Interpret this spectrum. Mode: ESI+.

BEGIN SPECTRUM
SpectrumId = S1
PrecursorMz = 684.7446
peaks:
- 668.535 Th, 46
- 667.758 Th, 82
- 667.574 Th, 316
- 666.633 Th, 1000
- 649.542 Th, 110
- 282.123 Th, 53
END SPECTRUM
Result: Likely inorganic or metal-containing ion. Estimated probability 0.65. Retention time: 1039 s.

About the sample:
Organism: Fungi
MS platform: amaZon X
Preparation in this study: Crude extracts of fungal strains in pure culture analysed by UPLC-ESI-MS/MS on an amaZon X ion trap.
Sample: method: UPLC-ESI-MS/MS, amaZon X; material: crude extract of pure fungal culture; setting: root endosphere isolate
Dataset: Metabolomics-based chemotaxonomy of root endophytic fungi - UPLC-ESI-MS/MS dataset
Keywords: Endophytes, Fungi
